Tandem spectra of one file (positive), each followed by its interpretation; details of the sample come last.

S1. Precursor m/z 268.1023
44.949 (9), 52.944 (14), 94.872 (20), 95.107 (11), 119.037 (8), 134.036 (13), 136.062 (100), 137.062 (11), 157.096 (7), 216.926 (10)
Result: [M+H]+ of C10H13N5O4; best candidate, uncertain: Adenosine, Nc1ncnc2c1ncn2C1OC(CO)C(O)C1O. Class: Purine nucleosides. (p = 0.52). Observed at 0.7 min.
Possible structures for C10H13N5O4 [M+H]+ (probability): Adenosine, Nc1ncnc2c1ncn2C1OC(CO)C(O)C1O, p=0.52; none of these, p=0.48
Peaks: 136.062: C5H6N5+ (C5H8O4 lost); 157.096: C7H13N2O2+ (C3HN3O2 lost)

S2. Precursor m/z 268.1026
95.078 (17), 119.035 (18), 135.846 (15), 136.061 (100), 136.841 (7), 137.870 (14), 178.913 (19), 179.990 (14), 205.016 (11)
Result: [M+H]+ of C10H13N5O4; best candidate, uncertain: Adenosine, Nc1ncnc2c1ncn2C1OC(CO)C(O)C1O. (p = 0.52). Observed at 0.6 min.
Possible structures for C10H13N5O4 [M+H]+ (probability): Adenosine, Nc1ncnc2c1ncn2C1OC(CO)C(O)C1O, p=0.52; none of these, p=0.48

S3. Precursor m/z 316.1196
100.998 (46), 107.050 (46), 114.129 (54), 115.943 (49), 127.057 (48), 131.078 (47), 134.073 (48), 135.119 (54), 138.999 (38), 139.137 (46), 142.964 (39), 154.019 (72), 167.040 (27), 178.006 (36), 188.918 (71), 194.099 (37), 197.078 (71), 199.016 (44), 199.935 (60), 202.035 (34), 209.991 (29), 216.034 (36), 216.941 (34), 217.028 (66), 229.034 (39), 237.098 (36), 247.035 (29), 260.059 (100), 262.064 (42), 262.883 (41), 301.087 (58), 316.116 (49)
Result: [M+H]+ of C17H18ClN3O; best candidate, uncertain: Bumetrizole, Cc1cc(-n2nc3ccc(Cl)cc3n2)c(O)c(C(C)(C)C)c1. Much of the strong signal is not assigned to this ion. Observed at 1.5 min.

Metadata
Instrument: maXis
Study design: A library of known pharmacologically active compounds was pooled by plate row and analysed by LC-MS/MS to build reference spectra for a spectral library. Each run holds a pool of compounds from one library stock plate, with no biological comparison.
Run type: standard
Dose: 10 µM
Extract: methanol
Dataset: NIH Pharmacologically Active Library
Repository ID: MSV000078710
